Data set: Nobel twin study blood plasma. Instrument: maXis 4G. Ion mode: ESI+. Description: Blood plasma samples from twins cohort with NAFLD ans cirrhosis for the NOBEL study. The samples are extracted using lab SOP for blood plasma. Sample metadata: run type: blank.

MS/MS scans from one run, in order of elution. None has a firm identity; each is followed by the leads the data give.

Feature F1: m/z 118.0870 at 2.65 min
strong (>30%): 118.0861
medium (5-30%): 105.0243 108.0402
Tentative composition C5H12NO2+. This scan alone may not settle the call.

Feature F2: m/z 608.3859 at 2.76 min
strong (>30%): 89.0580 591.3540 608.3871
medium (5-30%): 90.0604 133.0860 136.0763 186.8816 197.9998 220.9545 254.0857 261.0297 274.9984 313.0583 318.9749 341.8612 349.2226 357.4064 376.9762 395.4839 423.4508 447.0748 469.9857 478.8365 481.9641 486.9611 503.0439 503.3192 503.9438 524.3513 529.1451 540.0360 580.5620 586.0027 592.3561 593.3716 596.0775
Tentative composition C26H58NO14+. This scan alone may not settle the call. Some main peaks are unassigned, so the spectrum may be mixed.

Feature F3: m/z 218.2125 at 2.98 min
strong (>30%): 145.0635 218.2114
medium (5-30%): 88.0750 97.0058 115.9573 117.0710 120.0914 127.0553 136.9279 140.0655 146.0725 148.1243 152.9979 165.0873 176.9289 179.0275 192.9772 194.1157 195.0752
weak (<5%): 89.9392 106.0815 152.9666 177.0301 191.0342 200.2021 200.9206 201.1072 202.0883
Tentative composition C12H28NO2+. This scan alone may not settle the call.

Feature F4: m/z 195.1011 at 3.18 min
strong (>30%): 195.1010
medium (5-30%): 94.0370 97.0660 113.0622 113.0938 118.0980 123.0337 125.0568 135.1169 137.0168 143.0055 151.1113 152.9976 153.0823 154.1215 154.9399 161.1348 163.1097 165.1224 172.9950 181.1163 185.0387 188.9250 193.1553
Precursor loses CO2 to 151.1113. Fragments with one fitting formula: 135.1169 C10H15+, 118.0980 C4H12N3O+. No formula scored well. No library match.

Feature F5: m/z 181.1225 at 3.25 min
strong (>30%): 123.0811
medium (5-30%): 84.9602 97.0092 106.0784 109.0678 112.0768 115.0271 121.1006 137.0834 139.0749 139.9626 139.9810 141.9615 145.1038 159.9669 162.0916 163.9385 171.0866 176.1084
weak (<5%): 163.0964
Tentative composition C11H17O2+.

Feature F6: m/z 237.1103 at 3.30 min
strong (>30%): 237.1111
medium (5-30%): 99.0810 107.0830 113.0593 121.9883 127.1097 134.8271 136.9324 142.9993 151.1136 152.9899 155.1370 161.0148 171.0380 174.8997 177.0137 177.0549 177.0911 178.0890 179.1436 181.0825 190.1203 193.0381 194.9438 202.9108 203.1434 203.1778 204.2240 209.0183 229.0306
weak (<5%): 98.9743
Tentative composition C11H18NaO4+. This scan alone may not settle the call.

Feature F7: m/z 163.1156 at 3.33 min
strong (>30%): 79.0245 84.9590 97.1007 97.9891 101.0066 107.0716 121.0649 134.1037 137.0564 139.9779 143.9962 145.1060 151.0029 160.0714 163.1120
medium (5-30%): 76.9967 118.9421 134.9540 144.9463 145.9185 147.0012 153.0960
Precursor loses H2O to 145.1060. No formula scored well. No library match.

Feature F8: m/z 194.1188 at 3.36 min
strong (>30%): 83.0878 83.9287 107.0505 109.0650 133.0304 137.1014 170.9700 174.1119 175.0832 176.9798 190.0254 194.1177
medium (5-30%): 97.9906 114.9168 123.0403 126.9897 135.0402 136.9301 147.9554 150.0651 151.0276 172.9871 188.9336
Tentative composition C11H16NO2+. This scan alone may not settle the call. Some main peaks are unassigned, so the spectrum may be mixed.
